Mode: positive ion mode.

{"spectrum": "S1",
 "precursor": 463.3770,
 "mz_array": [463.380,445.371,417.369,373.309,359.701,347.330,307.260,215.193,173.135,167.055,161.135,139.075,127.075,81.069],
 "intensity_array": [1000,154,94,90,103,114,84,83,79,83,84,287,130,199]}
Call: Tentative composition C29H51O4+. Retention 12.0 min.

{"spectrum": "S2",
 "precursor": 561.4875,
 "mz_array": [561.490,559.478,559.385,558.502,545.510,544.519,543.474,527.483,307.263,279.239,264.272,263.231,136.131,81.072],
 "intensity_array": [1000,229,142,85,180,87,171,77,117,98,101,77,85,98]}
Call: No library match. Formula: undetermined. Retention 13.2 min.

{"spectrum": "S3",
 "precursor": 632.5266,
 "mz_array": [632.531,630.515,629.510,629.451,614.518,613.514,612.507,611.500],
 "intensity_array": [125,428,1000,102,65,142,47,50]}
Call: Likely inorganic or metal-containing ion. Retention 13.4 min.

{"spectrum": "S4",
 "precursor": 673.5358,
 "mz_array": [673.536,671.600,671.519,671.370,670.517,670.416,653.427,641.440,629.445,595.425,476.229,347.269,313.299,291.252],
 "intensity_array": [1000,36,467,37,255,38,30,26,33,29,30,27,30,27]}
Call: Tentative composition C42H73O6+. A better scan would help confirm this. Retention 13.4 min.

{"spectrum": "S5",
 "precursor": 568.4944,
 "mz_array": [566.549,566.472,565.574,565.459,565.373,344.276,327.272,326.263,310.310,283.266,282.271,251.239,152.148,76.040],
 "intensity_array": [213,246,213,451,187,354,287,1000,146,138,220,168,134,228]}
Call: Composition C34H66NO5+; not identified further. A better scan would help confirm this. Much of the strong signal is not assigned to this ion. Retention 13.7 min.

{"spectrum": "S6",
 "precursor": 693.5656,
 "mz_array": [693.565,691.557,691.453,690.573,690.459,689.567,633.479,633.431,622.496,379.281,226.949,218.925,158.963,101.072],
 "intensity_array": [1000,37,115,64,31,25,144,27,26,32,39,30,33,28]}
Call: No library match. Formula: undetermined. Low-mass fragments fit 101.072 C4H9N2O+. Retention 14.6 min.

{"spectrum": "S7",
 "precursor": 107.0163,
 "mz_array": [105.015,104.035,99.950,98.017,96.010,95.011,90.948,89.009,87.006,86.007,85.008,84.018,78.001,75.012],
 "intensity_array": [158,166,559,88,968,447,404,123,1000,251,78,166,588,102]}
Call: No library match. Formula: undetermined. Retention 15.0 min.

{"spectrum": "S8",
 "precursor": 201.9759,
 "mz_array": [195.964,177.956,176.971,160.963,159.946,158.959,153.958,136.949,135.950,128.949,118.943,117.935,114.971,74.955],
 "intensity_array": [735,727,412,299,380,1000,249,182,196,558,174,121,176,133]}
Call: Likely inorganic or metal-containing ion. Retention 15.0 min.

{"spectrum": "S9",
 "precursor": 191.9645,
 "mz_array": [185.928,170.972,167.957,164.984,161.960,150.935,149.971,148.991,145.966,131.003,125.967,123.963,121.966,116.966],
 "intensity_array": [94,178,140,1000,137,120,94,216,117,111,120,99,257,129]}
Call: Likely inorganic or metal-containing ion. Retention 15.0 min.

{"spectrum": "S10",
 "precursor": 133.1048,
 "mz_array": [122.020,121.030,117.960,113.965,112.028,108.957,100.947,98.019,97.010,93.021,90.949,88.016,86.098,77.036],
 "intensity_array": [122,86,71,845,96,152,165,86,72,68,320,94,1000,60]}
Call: Tentative composition C6H14NO2+. The selected precursor is its M+1 isotope peak. Retention 15.0 min.

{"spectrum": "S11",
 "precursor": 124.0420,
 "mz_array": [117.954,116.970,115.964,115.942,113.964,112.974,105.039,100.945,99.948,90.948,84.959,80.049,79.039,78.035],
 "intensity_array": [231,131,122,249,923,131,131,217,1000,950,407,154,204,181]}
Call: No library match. Formula: undetermined. Retention 15.0 min.

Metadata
Organism: Mus musculus
Instrument: maXis
Study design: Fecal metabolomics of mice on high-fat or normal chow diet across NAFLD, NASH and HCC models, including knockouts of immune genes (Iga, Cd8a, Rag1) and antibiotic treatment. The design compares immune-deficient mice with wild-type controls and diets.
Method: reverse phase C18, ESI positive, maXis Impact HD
Health: NASH driven HCC, TGFbrko
Material: feces
Antibiotics: none
Time: 5 months
Treatment: high-fat diet
Extract: ethanol-water (9:1)
Strain: FVB
Title: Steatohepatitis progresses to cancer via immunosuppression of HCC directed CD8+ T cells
